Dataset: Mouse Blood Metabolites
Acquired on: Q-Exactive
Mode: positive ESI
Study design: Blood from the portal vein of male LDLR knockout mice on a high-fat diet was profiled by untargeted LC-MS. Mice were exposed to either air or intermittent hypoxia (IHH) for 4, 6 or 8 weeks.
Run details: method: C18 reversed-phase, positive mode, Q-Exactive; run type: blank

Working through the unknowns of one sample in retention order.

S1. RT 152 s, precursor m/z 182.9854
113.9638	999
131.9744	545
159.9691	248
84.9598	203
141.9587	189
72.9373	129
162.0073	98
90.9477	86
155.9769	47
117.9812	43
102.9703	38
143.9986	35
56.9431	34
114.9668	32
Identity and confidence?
Reads as inorganic or metal-containing ion. Confidence 0.80.

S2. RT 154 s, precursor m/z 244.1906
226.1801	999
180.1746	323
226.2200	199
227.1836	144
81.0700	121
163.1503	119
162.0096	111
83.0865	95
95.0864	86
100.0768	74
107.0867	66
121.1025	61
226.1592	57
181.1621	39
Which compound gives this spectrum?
Likely N-Undecanoylglycine, CCCCCCCCCCC(=O)NCC(=O)O or a close isomer (C13H25NO3, [M+H]+). This scan alone may not settle the call. Confidence 0.74.
Peaks: m/z 226.1801 C13H24NO2+ (H2O lost) | m/z 180.1746 C12H22N+ (CH2O2 + H2O lost) | m/z 95.0864 C7H11+ | m/z 83.0865 C6H11+ | m/z 81.0700 C6H9+
Chance of each structure for C13H25NO3 [M+H]+: N-Undecanoylglycine, CCCCCCCCCCC(=O)NCC(=O)O, p=0.74 | none of these, p=0.26

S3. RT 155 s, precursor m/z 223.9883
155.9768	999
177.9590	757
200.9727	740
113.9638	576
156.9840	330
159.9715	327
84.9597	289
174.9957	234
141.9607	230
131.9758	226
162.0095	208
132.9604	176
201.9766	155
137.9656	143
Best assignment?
Reads as inorganic or metal-containing ion. Confidence 0.80.

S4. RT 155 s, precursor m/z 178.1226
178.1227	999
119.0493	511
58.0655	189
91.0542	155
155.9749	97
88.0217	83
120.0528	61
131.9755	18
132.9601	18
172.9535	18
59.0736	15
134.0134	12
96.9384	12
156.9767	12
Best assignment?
C11H16NO+; most likely C11H15NO as [M+H]+. No structure assigned. This scan alone may not settle the call. Confidence 0.91.
Peaks: m/z 178.1227 precursor | m/z 119.0493 C8H7O+ (C3H9N lost) | m/z 91.0542 C7H7+ (C4H9NO lost) | m/z 58.0655 C3H8N+

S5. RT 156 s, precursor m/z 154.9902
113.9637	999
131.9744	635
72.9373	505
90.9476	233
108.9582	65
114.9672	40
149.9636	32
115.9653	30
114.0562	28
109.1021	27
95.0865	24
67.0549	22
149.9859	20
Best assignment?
Reads as inorganic or metal-containing ion. Confidence 0.80.

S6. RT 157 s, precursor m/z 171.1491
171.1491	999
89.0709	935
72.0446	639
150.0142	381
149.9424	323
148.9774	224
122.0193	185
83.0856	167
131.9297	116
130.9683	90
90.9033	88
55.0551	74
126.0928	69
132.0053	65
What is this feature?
Tentatively 3-Cyclohexyl-1,1-dimethylurea, CN(C)C(=O)NC1CCCCC1 (C9H18N2O, [M+H]+). This scan alone may not settle the call. Confidence 0.58.
Peaks: m/z 171.1491 precursor | m/z 89.0709 C3H9N2O+ (C6H10 lost) | m/z 83.0856 C6H11+ (C3H8N2O lost) | m/z 72.0446 C3H6NO+ (C6H13N lost) | m/z 55.0551 C4H7+
Chance of each structure for C9H18N2O [M+H]+: 3-Cyclohexyl-1,1-dimethylurea, CN(C)C(=O)NC1CCCCC1, p=0.58 | none of these, p=0.42

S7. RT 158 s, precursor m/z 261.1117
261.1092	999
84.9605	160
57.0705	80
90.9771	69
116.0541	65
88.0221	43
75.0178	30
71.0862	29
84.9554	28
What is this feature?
Small ions: 71.0862 C5H11+, 57.0705 C4H9+.

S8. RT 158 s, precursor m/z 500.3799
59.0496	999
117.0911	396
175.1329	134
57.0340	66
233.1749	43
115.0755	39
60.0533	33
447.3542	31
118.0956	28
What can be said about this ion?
Likely PPG (8), CC(O)COC(C)COC(C)COC(C)COC(C)COC(C)COC(C)COC(C)CO (C24H50O9, [M+NH4]+). Class: Organooxygen compounds. Confidence 0.72.
Peaks: m/z 233.1749 C12H25O4+ | m/z 175.1329 C9H19O3+ | m/z 117.0911 C6H13O2+ | m/z 59.0496 C3H7O+ | m/z 57.0340 C3H5O+
Chance of each structure for C24H50O9 [M+NH4]+: PPG (8), CC(O)COC(C)COC(C)COC(C)COC(C)COC(C)COC(C)COC(C)CO, p=0.72 | CC(O)COC(C)COC(C)COC(C)COCC(C)OCC(C)OCC(C)OCC(C)O, p=0.06 | none of these, p=0.22

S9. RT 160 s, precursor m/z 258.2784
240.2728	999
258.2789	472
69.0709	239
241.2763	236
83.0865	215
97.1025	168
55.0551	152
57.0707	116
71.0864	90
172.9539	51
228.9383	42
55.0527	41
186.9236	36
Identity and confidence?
Small ions: 71.0864 C5H11+, 57.0707 C4H9+, 55.0551 C4H7+.

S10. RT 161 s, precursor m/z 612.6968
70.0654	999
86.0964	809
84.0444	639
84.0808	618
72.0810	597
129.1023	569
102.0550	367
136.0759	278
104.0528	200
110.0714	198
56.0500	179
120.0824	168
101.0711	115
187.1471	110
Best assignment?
Small ions: 136.0759 C8H10NO+, 102.0550 C4H8NO2+, 101.0711 C4H9N2O+, 86.0964 C5H12N+, 84.0808 C5H10N+, 84.0444 C4H6NO+, 72.0810 C4H10N+, 70.0654 C4H8N+, 56.0500 C3H6N+. Often a marker: 136.0759 (tyrosine immonium), 86.0964 (leucine or isoleucine immonium), 84.0808 (lysine or pipecolate immonium); isomers are possible.

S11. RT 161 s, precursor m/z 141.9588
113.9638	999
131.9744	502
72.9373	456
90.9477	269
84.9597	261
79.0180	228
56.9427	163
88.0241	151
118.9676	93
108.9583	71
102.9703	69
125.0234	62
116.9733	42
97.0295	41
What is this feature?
Reads as inorganic or metal-containing ion. Confidence 0.80.

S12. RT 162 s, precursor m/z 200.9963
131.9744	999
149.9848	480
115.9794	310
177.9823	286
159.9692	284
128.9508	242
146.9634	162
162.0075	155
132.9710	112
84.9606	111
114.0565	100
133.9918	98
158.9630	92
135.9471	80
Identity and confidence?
Reads as inorganic or metal-containing ion. Confidence 0.80.

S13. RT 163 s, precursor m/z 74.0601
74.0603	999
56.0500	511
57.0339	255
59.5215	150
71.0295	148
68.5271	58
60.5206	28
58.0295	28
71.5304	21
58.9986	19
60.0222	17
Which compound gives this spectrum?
C3H8NO+; most likely C3H7NO as [M+H]+. No structure assigned. Confidence 0.98.
Peaks: m/z 74.0603 precursor | m/z 58.0295 C2H4NO+ (CH4 lost) | m/z 57.0339 C3H5O+ (NH3 lost) | m/z 56.0500 C3H6N+ (H2O lost)
Chance of each structure for C3H7NO [M+H]+: Aminoacetone, CC(=O)CN, p=0.39 | Propanamide, CCC(N)=O, p=0.04 | 3-Aminopropanal, NCCC=O, p=0.03 | none of these, p=0.54

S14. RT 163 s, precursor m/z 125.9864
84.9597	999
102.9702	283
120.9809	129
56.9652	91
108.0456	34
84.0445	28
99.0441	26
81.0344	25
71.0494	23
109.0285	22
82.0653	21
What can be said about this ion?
Likely calcium adduct ion: CaC3H4NO2+. Confidence 0.65.

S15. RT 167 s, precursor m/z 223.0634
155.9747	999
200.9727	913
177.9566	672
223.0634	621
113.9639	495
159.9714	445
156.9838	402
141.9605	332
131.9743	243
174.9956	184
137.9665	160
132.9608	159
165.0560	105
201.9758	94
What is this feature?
Reads as inorganic or metal-containing ion. This scan alone may not settle the call. Confidence 0.78.
